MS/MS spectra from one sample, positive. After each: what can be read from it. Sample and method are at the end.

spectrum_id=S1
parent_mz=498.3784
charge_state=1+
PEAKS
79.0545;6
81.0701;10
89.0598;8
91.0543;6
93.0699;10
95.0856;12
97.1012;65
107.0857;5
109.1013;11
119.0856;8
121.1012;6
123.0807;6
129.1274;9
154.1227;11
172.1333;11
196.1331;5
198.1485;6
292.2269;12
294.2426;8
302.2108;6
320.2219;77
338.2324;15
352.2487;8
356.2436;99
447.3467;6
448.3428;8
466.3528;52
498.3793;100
Best ion formula, uncertain: C28H52NO6+. Estimated probability 0.54. Retention 773 s.
Peaks:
498.3793 = C28H52NO6+ (precursor)
466.3528 = C27H48NO5+ (loss of CH4O)
448.3428 = C27H46NO4+ (loss of CH6O2)
356.2436 = C19H34NO5+
352.2487 = C20H34NO4+
338.2324 = C19H32NO4+
294.2426 = C18H32NO2+
292.2269 = C18H30NO2+
198.1485 = C11H20NO2+
196.1331 = C11H18NO2+
172.1333 = C9H18NO2+
154.1227 = C9H16NO+
129.1274 = C8H17O+
123.0807 = C8H11O+
121.1012 = C9H13+
119.0856 = C9H11+
109.1013 = C8H13+
107.0857 = C8H11+
97.1012 = C7H13+
95.0856 = C7H11+
93.0699 = C7H9+
91.0543 = C7H7+
81.0701 = C6H9+
79.0545 = C6H7+

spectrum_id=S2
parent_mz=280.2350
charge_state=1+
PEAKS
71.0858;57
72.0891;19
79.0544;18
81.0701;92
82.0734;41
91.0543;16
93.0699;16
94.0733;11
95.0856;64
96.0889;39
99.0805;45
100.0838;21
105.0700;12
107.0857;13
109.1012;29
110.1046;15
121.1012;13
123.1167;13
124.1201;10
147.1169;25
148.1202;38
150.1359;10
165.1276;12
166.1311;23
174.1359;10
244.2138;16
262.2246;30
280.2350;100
Ion formula C18H31O2+; adduct and structure open. What was isolated is the M+1 isotope of that ion. Estimated probability 0.98. Retention 775 s.

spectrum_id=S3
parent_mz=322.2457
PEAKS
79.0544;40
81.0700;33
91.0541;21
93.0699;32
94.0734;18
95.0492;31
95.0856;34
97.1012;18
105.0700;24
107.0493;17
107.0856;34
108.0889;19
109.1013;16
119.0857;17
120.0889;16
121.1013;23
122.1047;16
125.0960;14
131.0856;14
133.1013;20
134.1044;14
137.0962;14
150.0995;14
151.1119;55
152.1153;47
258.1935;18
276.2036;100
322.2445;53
C20H33O3+; most likely C20H32O3 as [M+H]+. No structure assigned. What was isolated is the M+1 isotope of that ion. Estimated probability 0.80. Retention 769 s.

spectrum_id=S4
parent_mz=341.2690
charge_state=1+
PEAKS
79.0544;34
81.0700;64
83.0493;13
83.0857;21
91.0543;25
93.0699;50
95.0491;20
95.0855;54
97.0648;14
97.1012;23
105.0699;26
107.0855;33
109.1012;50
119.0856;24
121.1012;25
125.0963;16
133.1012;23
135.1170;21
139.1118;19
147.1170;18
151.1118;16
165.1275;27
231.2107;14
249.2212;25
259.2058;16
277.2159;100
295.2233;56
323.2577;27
A weak lead: FA 18:2;O2 ethyl ester, C20H36O4, [M+H]+. Estimated probability 0.52. Retention 781 s.
Peaks:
323.2577 = C20H35O3+ (loss of H2O)
277.2159 = C18H29O2+ (loss of C2H8O2)
259.2058 = C18H27O+ (loss of C2H10O3)
249.2212 = C17H29O+ (loss of C3H8O3)
231.2107 = C17H27+
165.1275 = C11H17O+
151.1118 = C10H15O+
147.1170 = C11H15+
139.1118 = C9H15O+
135.1170 = C10H15+
133.1012 = C10H13+
125.0963 = C8H13O+
121.1012 = C9H13+
119.0856 = C9H11+
109.1012 = C8H13+
107.0855 = C8H11+
105.0699 = C8H9+
97.1012 = C7H13+
97.0648 = C6H9O+
95.0855 = C7H11+
95.0491 = C6H7O+
93.0699 = C7H9+
91.0543 = C7H7+
83.0857 = C6H11+
83.0493 = C5H7O+
81.0700 = C6H9+
79.0544 = C6H7+

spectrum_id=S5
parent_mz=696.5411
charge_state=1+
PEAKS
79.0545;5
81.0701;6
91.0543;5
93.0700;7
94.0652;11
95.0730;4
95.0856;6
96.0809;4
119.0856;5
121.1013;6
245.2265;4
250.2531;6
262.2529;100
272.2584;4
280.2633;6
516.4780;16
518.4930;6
A weak lead: HexCer 34:3;O2, C40H73NO8, [M+H]+. Estimated probability 0.56. Retention 787 s.
Peaks:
518.4930 = C34H64NO2+
516.4780 = C34H62NO2+
280.2633 = C18H34NO+
272.2584 = C16H34NO2+
262.2529 = C18H32N+
250.2531 = C17H32N+
245.2265 = C18H29+
121.1013 = C9H13+
119.0856 = C9H11+
96.0809 = C6H10N+
95.0856 = C7H11+
94.0652 = C6H8N+
93.0700 = C7H9+
91.0543 = C7H7+
81.0701 = C6H9+
79.0545 = C6H7+

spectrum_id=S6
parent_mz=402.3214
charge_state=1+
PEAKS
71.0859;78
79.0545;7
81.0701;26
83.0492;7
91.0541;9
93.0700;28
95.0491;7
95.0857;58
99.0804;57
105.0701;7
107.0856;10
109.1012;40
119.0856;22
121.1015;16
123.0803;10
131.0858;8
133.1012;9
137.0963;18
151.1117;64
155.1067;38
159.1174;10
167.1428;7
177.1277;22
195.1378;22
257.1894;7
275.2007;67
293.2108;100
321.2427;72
Best ion formula, uncertain: C22H44NO5+. Estimated probability 0.54. Retention 767 s.
Peaks:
321.2427 = C20H33O3+ (loss of C2H11NO2)
195.1378 = C12H19O2+
177.1277 = C12H17O+
167.1428 = C11H19O+
159.1174 = C12H15+
155.1067 = C9H15O2+
151.1117 = C10H15O+
137.0963 = C9H13O+
133.1012 = C10H13+
131.0858 = C10H11+
123.0803 = C8H11O+
121.1015 = C9H13+
119.0856 = C9H11+
109.1012 = C8H13+
107.0856 = C8H11+
105.0701 = C8H9+
99.0804 = C6H11O+
95.0857 = C7H11+
95.0491 = C6H7O+
93.0700 = C7H9+
91.0541 = C7H7+
83.0492 = C5H7O+
81.0701 = C6H9+
79.0545 = C6H7+
71.0859 = C5H11+

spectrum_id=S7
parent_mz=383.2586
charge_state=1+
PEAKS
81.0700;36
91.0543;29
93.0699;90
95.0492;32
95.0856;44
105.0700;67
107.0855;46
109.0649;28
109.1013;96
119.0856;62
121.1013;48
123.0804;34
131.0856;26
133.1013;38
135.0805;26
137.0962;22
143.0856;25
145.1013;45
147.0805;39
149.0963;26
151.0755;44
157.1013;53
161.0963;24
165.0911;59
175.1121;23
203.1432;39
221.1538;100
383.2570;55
C25H35O3+; most likely C25H34O3 as [M+H]+. No structure assigned. Estimated probability 0.74. Retention 772 s.
Peaks:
383.2570 = C25H35O3+ (precursor)
221.1538 = C14H21O2+
203.1432 = C14H19O+
175.1121 = C12H15O+
165.0911 = C10H13O2+
161.0963 = C11H13O+
157.1013 = C12H13+
151.0755 = C9H11O2+
149.0963 = C10H13O+
147.0805 = C10H11O+
145.1013 = C11H13+
143.0856 = C11H11+
137.0962 = C9H13O+
135.0805 = C9H11O+
133.1013 = C10H13+
131.0856 = C10H11+
123.0804 = C8H11O+
121.1013 = C9H13+
119.0856 = C9H11+
109.1013 = C8H13+
109.0649 = C7H9O+
107.0855 = C8H11+
105.0700 = C8H9+
95.0856 = C7H11+
95.0492 = C6H7O+
93.0699 = C7H9+
91.0543 = C7H7+
81.0700 = C6H9+
Possible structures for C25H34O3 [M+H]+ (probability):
5,6-epoxy-3-hydroxy-5,6-dihydro-12'-apo-beta-caroten-12'-al, CC(C=O)=CC=CC=C(C)C=CC=C(C)C=CC12OC1(C)CC(O)CC2(C)C, p=0.25
CC(C=O)=CC=CC=C(C)C=CC=C(C)C=C=C1C(C)(C)CC(O)CC1(C)O, p=0.04
CC(C=CC=C(C)C=CC1=C(C)C(=O)C(O)CC1(C)C)=CC=CC=C(C)CO (in silico), p=0.03
not listed, p=0.68

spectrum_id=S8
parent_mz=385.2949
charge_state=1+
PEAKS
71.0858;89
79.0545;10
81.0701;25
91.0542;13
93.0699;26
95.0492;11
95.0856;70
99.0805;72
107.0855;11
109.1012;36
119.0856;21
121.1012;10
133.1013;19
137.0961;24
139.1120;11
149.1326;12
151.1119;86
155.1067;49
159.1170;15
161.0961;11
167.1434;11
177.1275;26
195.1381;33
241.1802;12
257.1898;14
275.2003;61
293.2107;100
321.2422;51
Best ion formula, uncertain: C22H41O5+. Estimated probability 0.54. Retention 765 s.
Peaks:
321.2422 = C20H33O3+ (loss of C2H8O2)
241.1802 = C14H25O3+
195.1381 = C12H19O2+
177.1275 = C12H17O+
167.1434 = C11H19O+
161.0961 = C11H13O+
159.1170 = C12H15+
155.1067 = C9H15O2+
151.1119 = C10H15O+
149.1326 = C11H17+
139.1120 = C9H15O+
137.0961 = C9H13O+
133.1013 = C10H13+
121.1012 = C9H13+
119.0856 = C9H11+
109.1012 = C8H13+
107.0855 = C8H11+
99.0805 = C6H11O+
95.0856 = C7H11+
95.0492 = C6H7O+
93.0699 = C7H9+
91.0542 = C7H7+
81.0701 = C6H9+
79.0545 = C6H7+
71.0858 = C5H11+

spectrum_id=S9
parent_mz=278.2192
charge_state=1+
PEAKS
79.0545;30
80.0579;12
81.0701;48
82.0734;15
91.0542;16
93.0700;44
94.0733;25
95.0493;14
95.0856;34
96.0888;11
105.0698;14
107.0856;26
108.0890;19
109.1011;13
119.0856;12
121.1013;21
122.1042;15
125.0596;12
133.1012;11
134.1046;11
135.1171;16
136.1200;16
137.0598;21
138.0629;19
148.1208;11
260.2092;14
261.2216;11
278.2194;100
Ion formula C18H29O2+; adduct and structure open. What was isolated is the M+1 isotope of that ion. Estimated probability 0.98. Retention 787 s.

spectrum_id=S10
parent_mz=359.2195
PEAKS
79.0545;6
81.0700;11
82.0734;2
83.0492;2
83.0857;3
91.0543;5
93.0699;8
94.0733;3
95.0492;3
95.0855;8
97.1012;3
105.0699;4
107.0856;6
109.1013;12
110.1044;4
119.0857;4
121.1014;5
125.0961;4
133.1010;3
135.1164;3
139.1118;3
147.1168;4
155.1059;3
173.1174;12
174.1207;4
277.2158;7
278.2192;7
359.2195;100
C20H32NaO4+; most likely C20H32O4 as [M+Na]+. No structure assigned. A better scan would help confirm this. Estimated probability 0.87. Retention 770 s.
Peaks:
359.2195 = C20H32NaO4+ (precursor)
277.2158 = C18H29O2+ (loss of C2H3NaO2)
173.1174 = C9H17O3+
155.1059 = C9H15O2+
147.1168 = C11H15+
139.1118 = C9H15O+
135.1164 = C10H15+
133.1010 = C10H13+
125.0961 = C8H13O+
121.1014 = C9H13+
119.0857 = C9H11+
109.1013 = C8H13+
107.0856 = C8H11+
105.0699 = C8H9+
97.1012 = C7H13+
95.0855 = C7H11+
95.0492 = C6H7O+
93.0699 = C7H9+
91.0543 = C7H7+
83.0857 = C6H11+
83.0492 = C5H7O+
81.0700 = C6H9+
79.0545 = C6H7+

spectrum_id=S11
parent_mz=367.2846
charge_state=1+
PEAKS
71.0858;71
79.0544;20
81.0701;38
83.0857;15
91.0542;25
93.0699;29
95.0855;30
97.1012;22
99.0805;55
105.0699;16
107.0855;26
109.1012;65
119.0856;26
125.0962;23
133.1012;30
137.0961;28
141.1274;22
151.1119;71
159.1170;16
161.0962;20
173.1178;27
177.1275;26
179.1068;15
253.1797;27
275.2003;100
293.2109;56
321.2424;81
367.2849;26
Best ion formula, uncertain: C22H39O4+. Estimated probability 0.50. Retention 765 s.
Peaks:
367.2849 = C22H39O4+ (precursor)
321.2424 = C20H33O3+ (loss of C2H6O)
293.2109 = C18H29O3+ (loss of C4H10O)
253.1797 = C15H25O3+
179.1068 = C11H15O2+
177.1275 = C12H17O+
173.1178 = C9H17O3+
161.0962 = C11H13O+
159.1170 = C12H15+
151.1119 = C10H15O+
141.1274 = C9H17O+
137.0961 = C9H13O+
133.1012 = C10H13+
125.0962 = C8H13O+
119.0856 = C9H11+
109.1012 = C8H13+
107.0855 = C8H11+
105.0699 = C8H9+
99.0805 = C6H11O+
97.1012 = C7H13+
95.0855 = C7H11+
93.0699 = C7H9+
91.0542 = C7H7+
83.0857 = C6H11+
81.0701 = C6H9+
79.0544 = C6H7+
71.0858 = C5H11+

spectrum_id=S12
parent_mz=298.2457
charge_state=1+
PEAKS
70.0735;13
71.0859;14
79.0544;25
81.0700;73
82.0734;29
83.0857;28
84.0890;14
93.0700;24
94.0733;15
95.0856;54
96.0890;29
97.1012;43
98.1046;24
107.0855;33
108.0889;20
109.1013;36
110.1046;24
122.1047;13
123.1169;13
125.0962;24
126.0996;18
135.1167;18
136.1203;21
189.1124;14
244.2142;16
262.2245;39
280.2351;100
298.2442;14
Ion formula C18H33O3+; adduct and structure open. What was isolated is the M+1 isotope of that ion. Retention 778 s.

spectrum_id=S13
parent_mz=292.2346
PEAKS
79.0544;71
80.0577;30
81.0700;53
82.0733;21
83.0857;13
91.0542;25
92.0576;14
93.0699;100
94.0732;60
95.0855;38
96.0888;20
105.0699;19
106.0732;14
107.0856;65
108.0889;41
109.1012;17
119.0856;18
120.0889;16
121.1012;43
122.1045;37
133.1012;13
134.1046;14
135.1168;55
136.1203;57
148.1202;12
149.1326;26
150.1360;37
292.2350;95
Ion formula C19H31O2+; adduct and structure open. What was isolated is the M+1 isotope of that ion. Estimated probability 0.97. Retention 768 s.

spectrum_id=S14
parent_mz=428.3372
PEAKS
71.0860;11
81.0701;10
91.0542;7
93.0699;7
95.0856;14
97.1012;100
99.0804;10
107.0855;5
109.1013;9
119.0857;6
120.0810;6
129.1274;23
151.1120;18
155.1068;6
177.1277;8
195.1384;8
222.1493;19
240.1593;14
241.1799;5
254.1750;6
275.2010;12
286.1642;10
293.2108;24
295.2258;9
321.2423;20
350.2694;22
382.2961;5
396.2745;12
Best ion formula, uncertain: C24H46NO5+. This ion alone may not settle the call. Estimated probability 0.56. Retention 767 s.
Peaks:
382.2961 = C22H40NO4+ (loss of C2H6O)
350.2694 = C21H36NO3+ (loss of C3H10O2)
295.2258 = C18H31O3+
286.1642 = C14H24NO5+
254.1750 = C14H24NO3+
241.1799 = C14H25O3+
240.1593 = C13H22NO3+
222.1493 = C13H20NO2+
195.1384 = C12H19O2+
177.1277 = C12H17O+
155.1068 = C9H15O2+
151.1120 = C10H15O+
129.1274 = C8H17O+
120.0810 = C8H10N+
119.0857 = C9H11+
109.1013 = C8H13+
107.0855 = C8H11+
99.0804 = C6H11O+
97.1012 = C7H13+
95.0856 = C7H11+
93.0699 = C7H9+
91.0542 = C7H7+
81.0701 = C6H9+
71.0860 = C5H11+

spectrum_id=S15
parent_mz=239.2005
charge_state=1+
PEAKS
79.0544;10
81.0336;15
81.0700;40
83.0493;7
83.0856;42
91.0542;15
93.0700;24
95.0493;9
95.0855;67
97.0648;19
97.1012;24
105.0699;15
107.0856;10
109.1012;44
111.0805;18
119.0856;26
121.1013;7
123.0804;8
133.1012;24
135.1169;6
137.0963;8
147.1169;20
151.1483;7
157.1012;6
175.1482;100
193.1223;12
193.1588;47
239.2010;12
A weak lead: FA 13:2 ethyl ester, C15H26O2, [M+H]+. Estimated probability 0.56. Retention 770 s.
Peaks:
239.2010 = C15H27O2+ (precursor)
193.1588 = C13H21O+ (loss of C2H6O)
175.1482 = C13H19+ (loss of C2H8O2)
151.1483 = C11H19+ (loss of C4H8O2)
137.0963 = C9H13O+
135.1169 = C10H15+
123.0804 = C8H11O+
121.1013 = C9H13+
119.0856 = C9H11+
111.0805 = C7H11O+
109.1012 = C8H13+
107.0856 = C8H11+
105.0699 = C8H9+
97.1012 = C7H13+
97.0648 = C6H9O+
95.0855 = C7H11+
95.0493 = C6H7O+
93.0700 = C7H9+
91.0542 = C7H7+
83.0856 = C6H11+
83.0493 = C5H7O+
81.0700 = C6H9+
81.0336 = C5H5O+
79.0544 = C6H7+

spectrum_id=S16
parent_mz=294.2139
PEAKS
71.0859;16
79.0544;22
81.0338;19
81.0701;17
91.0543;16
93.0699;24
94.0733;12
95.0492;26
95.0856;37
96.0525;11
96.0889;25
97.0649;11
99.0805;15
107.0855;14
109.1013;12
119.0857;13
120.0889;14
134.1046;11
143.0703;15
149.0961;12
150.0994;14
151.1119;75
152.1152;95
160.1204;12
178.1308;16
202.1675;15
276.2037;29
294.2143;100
Ion formula C18H29O3+; adduct and structure open. What was isolated is the M+1 isotope of that ion. Estimated probability 0.98. Retention 765 s.

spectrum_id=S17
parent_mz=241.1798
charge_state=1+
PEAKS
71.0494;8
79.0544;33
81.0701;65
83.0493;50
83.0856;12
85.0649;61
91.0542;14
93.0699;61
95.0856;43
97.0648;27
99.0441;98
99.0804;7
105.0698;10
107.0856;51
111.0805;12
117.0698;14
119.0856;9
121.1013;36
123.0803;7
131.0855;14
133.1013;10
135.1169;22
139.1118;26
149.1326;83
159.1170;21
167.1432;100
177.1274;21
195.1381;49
A weak lead: FA 12:2;O ethyl ester, C14H24O3, [M+H]+. Estimated probability 0.56. Retention 766 s.
Peaks:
195.1381 = C12H19O2+ (loss of C2H6O)
177.1274 = C12H17O+ (loss of C2H8O2)
167.1432 = C11H19O+ (loss of C3H6O2)
159.1170 = C12H15+ (loss of C2H10O3)
149.1326 = C11H17+ (loss of C3H8O3)
139.1118 = C9H15O+
135.1169 = C10H15+
131.0855 = C10H11+
123.0803 = C8H11O+
121.1013 = C9H13+
119.0856 = C9H11+
117.0698 = C9H9+
111.0805 = C7H11O+
107.0856 = C8H11+
105.0698 = C8H9+
99.0804 = C6H11O+
99.0441 = C5H7O2+
97.0648 = C6H9O+
95.0856 = C7H11+
93.0699 = C7H9+
91.0542 = C7H7+
85.0649 = C5H9O+
83.0856 = C6H11+
83.0493 = C5H7O+
81.0701 = C6H9+
79.0544 = C6H7+
71.0494 = C4H7O+

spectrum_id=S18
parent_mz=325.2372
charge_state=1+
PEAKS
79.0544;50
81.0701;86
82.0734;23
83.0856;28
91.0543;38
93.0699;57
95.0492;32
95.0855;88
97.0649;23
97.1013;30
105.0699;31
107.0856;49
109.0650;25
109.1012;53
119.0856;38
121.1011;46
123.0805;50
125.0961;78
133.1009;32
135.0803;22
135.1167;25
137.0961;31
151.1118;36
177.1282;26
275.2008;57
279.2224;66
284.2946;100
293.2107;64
C19H33O4+; most likely C19H32O4 as [M+H]+. No structure assigned. Likely class: Fatty Acyls. Estimated probability 0.95. Retention 783 s.
Peaks:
293.2107 = C18H29O3+ (loss of CH4O)
275.2008 = C18H27O2+ (loss of CH6O2)
177.1282 = C12H17O+
151.1118 = C10H15O+
137.0961 = C9H13O+
135.1167 = C10H15+
135.0803 = C9H11O+
133.1009 = C10H13+
125.0961 = C8H13O+
123.0805 = C8H11O+
121.1011 = C9H13+
119.0856 = C9H11+
109.1012 = C8H13+
109.0650 = C7H9O+
107.0856 = C8H11+
105.0699 = C8H9+
97.1013 = C7H13+
97.0649 = C6H9O+
95.0855 = C7H11+
95.0492 = C6H7O+
93.0699 = C7H9+
91.0543 = C7H7+
83.0856 = C6H11+
81.0701 = C6H9+
79.0544 = C6H7+

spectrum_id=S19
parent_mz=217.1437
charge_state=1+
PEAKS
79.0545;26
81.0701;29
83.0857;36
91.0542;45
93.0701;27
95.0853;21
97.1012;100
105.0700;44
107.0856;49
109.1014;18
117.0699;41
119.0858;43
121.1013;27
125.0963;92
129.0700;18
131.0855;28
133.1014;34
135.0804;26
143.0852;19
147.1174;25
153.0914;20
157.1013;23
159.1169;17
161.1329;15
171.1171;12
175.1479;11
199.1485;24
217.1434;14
A weak lead: MG 8:0;O, C11H22O5, [M+H-H2O]+. Estimated probability 0.68. Retention 771 s.
Peaks:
217.1434 = C11H21O4+ (precursor)
153.0914 = C9H13O2+ (loss of C2H8O2)
135.0804 = C9H11O+ (loss of C2H10O3)
133.1014 = C10H13+ (loss of CH8O4)
131.0855 = C10H11+ (loss of CH10O4)
129.0700 = C10H9+ (loss of CH12O4)
125.0963 = C8H13O+ (loss of C3H8O3)
121.1013 = C9H13+ (loss of C2H8O4)
119.0858 = C9H11+ (loss of C2H10O4)
117.0699 = C9H9+
109.1014 = C8H13+
107.0856 = C8H11+
105.0700 = C8H9+
97.1012 = C7H13+
95.0853 = C7H11+
93.0701 = C7H9+
91.0542 = C7H7+
83.0857 = C6H11+
81.0701 = C6H9+
79.0545 = C6H7+

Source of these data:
Species: Solanum lycopersicum
Acquired on: Q Exactive
This injection: material: Seedling; extract: methanol-water (1:1); time: 48h; method: Scherzo column, positive ESI, Q Exactive
Title: Tomato Endophyte Positive Mode
Keywords: Tomato, Endophyte
